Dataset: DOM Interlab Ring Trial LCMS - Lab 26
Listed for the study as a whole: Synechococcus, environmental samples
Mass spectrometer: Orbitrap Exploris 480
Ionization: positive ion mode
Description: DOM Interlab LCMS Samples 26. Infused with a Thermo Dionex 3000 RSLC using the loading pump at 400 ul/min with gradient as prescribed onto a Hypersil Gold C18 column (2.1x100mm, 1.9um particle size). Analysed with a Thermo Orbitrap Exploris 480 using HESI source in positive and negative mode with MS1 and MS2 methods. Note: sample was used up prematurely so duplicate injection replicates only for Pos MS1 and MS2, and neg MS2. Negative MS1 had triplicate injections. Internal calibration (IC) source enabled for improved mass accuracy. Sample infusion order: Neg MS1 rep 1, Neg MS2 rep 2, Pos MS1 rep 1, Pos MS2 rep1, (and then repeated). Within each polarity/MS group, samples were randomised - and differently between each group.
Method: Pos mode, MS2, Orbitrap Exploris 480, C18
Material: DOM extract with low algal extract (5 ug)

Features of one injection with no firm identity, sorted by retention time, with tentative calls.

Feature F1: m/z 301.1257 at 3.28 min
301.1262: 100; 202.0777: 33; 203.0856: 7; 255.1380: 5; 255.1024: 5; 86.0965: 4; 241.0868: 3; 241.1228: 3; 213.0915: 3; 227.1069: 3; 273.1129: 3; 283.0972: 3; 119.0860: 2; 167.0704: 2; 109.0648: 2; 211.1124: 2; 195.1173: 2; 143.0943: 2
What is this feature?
Reads as calcium adduct ion (CaC12H25N2O2S+).

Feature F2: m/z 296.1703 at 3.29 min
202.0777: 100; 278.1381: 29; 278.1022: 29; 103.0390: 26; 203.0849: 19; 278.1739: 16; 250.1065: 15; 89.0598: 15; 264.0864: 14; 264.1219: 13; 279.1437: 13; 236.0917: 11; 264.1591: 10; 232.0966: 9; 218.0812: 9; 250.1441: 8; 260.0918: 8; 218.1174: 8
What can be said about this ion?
Ion formula probably C12H26NO7+.

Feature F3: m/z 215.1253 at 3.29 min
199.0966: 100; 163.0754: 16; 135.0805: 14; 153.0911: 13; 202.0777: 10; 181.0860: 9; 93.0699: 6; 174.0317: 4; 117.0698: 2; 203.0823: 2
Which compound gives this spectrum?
Composition C9H20NaO4+; not identified further. This ion alone may not settle the call. Some main peaks are unassigned, so the spectrum may be mixed.

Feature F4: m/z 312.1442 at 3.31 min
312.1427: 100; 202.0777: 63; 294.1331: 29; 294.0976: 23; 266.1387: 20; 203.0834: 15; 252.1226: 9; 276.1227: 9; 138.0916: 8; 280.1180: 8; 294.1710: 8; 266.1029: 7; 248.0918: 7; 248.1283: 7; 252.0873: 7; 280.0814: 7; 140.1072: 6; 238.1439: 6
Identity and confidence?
Ion C15H22NO6+, likely [M+H]+ of C15H21NO6; structure open.

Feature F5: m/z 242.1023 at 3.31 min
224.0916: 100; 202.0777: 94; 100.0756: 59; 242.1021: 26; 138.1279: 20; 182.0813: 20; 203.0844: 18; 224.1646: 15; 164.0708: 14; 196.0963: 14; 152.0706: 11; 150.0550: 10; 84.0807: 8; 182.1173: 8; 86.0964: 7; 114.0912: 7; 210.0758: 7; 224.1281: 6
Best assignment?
Ion C11H16NO5+, likely [M+H]+ of C11H15NO5; structure open.
Annotated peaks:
- 242.1021 C11H16NO5+ (precursor)
- 224.0916 C11H14NO4+ loss of H2O
- 210.0758 C10H12NO4+ loss of CH4O
- 196.0963 C10H14NO3+ loss of CH2O2
- 182.0813 C9H12NO3+ loss of C2H4O2
- 164.0708 C9H10NO2+ loss of C2H6O3
- 152.0706 C8H10NO2+ loss of C3H6O3
- 150.0550 C8H8NO2+ loss of C3H8O3
- 114.0912 C6H12NO+
- 100.0756 C5H10NO+
- 86.0964 C5H12N+
- 84.0807 C5H10N+

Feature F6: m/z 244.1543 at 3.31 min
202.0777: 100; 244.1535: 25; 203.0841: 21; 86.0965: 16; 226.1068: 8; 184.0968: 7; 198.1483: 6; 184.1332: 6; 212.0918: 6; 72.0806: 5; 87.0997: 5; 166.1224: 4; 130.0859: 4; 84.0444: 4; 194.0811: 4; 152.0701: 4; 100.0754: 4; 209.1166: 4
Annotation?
Ion formula probably C12H22NO4+. This ion alone may not settle the call.

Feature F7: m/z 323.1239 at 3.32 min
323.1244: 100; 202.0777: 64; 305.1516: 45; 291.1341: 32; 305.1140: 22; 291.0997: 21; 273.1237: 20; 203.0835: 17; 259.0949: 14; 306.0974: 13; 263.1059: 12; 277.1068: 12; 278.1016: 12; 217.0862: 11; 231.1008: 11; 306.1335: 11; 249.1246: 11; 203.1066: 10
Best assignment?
Ion formula probably C15H19N2O6+. This spectrum alone may not be enough to confirm it.

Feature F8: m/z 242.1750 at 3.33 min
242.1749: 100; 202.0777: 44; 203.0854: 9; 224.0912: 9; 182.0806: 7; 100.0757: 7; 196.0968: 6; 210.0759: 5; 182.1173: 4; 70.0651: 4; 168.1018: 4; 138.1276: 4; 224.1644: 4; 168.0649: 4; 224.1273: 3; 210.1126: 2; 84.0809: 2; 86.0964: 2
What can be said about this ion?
Composition C13H24NO3+; not identified further. This scan alone may not settle the call.

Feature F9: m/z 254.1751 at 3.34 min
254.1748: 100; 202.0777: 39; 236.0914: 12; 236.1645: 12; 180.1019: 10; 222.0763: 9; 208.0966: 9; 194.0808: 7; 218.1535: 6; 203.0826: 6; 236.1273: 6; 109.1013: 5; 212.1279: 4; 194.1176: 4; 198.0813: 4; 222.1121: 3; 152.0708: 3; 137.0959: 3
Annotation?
Ion formula probably C14H24NO3+.

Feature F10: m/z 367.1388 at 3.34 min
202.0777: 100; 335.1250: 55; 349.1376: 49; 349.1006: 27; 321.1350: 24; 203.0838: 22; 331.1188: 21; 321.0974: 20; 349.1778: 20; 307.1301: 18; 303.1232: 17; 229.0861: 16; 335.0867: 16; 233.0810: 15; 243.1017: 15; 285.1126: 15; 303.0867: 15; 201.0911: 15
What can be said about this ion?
Precursor loses C2H6O to 321.0974, CH2O2 + H2O to 303.1232.

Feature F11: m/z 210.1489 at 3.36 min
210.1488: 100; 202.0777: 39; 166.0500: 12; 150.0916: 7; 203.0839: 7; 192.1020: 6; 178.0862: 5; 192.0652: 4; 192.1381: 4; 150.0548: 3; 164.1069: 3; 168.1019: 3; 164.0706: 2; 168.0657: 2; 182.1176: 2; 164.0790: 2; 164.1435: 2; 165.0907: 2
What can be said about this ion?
Ion formula probably C12H20NO2+.

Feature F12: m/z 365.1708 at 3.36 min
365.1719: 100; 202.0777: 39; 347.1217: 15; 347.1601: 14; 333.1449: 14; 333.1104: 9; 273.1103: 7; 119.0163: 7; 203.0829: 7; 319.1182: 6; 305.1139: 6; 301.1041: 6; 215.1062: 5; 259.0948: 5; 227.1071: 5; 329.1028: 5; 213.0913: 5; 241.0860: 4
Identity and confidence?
Ion formula probably C18H25N2O6+. This ion alone may not settle the call.
Annotated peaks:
- 365.1719 C18H25N2O6+ (precursor)
- 347.1601 C18H23N2O5+ loss of H2O
- 333.1449 C17H21N2O5+ loss of CH4O
- 319.1182 C17H19O6+ loss of CH6N2
- 305.1139 C15H17N2O5+ loss of C3H8O
- 241.0860 C15H13O3+
- 227.1071 C15H15O2+
- 215.1062 C14H15O2+
- 213.0913 C14H13O2+

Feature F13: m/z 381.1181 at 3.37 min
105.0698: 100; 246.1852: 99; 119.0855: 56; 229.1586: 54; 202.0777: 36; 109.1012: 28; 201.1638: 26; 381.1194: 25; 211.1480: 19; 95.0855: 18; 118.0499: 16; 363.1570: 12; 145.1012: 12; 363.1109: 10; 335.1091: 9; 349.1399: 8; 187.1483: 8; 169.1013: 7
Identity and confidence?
Ion formula probably C18H21O9+. This ion alone may not settle the call.
Annotated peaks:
- 381.1194 C18H21O9+ (precursor)
- 187.1483 C14H19+
- 169.1013 C13H13+
- 145.1012 C11H13+
- 119.0855 C9H11+
- 109.1012 C8H13+
- 105.0698 C8H9+
- 95.0855 C7H11+

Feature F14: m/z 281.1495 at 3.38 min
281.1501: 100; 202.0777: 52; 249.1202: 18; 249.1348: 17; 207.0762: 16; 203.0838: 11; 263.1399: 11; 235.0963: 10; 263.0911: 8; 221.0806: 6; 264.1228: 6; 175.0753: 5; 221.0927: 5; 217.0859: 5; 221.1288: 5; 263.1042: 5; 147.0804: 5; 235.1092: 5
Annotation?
Reads as calcium adduct ion (CaC8H25N4O4+).

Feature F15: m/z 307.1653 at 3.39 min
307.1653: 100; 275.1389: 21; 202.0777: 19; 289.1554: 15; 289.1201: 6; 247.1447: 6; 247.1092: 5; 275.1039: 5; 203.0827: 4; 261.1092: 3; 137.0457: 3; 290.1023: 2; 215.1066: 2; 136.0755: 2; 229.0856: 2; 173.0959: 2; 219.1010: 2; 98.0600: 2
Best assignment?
Reads as calcium adduct ion (CaC10H27N4O4+).

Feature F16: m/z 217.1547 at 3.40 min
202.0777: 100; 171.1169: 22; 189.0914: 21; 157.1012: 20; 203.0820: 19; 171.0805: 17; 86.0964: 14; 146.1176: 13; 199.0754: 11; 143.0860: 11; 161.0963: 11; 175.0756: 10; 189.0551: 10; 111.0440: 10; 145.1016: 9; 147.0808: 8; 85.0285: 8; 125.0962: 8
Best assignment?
Ion formula probably C10H21N2O3+. This spectrum alone may not be enough to confirm it.

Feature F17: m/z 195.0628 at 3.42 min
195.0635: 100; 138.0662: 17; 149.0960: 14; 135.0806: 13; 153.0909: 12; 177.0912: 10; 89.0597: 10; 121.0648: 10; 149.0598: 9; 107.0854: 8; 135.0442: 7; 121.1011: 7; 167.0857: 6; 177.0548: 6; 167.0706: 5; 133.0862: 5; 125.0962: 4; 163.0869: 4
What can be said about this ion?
Ion formula probably C8H12NaO4+.

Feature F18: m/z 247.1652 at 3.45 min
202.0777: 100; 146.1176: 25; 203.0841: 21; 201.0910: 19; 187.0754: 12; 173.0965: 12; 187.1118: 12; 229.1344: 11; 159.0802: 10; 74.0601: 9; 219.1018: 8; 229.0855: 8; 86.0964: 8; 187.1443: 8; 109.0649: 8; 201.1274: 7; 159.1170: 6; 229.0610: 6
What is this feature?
Ion formula probably C11H23N2O4+. This spectrum alone may not be enough to confirm it.

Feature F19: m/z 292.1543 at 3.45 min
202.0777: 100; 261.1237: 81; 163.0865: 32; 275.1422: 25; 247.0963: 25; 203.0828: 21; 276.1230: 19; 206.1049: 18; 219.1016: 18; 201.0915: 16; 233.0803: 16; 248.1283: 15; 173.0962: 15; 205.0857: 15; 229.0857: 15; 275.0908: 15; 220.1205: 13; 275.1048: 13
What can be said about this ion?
Ion formula probably C16H22NO4+. This spectrum alone may not be enough to confirm it.
Annotated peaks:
- 276.1230 C15H18NO4+ loss of CH4
- 248.1283 C14H18NO3+ loss of C2H4O
- 247.0963 C14H15O4+ loss of C2H7N
- 233.0803 C13H13O4+ loss of C3H9N
- 229.0857 C14H13O3+ loss of C2H9NO
- 219.1016 C13H15O3+ loss of C3H7NO
- 205.0857 C12H13O3+ loss of C4H9NO
- 201.0915 C13H13O2+ loss of C3H9NO2
- 173.0962 C12H13O+

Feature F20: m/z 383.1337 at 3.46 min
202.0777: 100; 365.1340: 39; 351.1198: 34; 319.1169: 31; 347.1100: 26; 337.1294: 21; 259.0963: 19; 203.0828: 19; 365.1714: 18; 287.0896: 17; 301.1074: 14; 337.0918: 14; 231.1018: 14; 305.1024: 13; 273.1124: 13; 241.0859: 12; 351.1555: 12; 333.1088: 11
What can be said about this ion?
Ion C18H23O9+, likely [M+H]+ of C18H22O9; structure open. This scan alone may not settle the call.
Annotated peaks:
- 337.0918 C16H17O8+ loss of C2H6O
- 319.1169 C17H19O6+ loss of CH2O2 + H2O
- 305.1024 C16H17O6+ loss of C2H6O3
- 301.1074 C17H17O5+ loss of CH6O4
- 273.1124 C16H17O4+
- 259.0963 C15H15O4+
- 241.0859 C15H13O3+
- 231.1018 C14H15O3+

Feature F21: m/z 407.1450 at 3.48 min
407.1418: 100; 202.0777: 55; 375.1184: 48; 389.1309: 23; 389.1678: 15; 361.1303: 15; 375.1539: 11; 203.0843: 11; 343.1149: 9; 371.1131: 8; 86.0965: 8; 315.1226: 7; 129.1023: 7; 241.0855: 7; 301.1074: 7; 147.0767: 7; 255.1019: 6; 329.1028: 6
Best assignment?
Precursor loses CH4O to 375.1184. Fragments with one fitting formula: 147.0767 C5H11N2O3+, 129.1023 C6H13N2O+, 86.0965 C5H12N+.

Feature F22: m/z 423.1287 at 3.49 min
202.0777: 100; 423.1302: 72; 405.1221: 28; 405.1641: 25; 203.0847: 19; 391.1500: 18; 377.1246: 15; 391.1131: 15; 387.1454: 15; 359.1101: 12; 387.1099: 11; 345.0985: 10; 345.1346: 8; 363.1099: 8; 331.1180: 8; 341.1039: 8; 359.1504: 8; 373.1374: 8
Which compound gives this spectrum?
Unknown.

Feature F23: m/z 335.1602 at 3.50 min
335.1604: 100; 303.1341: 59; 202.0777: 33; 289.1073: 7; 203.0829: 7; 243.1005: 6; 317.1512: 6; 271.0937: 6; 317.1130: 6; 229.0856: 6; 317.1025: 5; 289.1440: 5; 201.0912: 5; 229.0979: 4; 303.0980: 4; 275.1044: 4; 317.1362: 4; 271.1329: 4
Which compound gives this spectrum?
Ion formula probably C17H23N2O5+. This spectrum alone may not be enough to confirm it.
Annotated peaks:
- 335.1604 C17H23N2O5+ (precursor)
- 303.1341 C16H19N2O4+ loss of CH4O
- 289.1073 C16H17O5+ loss of CH6N2
- 229.0979 C13H13N2O2+
- 229.0856 C14H13O3+
- 201.0912 C13H13O2+

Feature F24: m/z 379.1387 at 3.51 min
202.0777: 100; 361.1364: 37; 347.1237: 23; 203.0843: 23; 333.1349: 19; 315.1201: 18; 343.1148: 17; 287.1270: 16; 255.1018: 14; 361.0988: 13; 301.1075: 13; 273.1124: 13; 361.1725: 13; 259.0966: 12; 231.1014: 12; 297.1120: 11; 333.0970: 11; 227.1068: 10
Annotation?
Precursor loses C2H6O to 333.0970.

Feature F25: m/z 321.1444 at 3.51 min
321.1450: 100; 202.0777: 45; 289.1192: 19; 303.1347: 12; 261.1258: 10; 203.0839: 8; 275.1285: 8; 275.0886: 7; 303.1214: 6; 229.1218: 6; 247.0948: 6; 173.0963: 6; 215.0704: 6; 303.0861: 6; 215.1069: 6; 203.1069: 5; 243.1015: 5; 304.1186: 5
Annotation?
Composition C16H21N2O5+; not identified further. This scan alone may not settle the call.
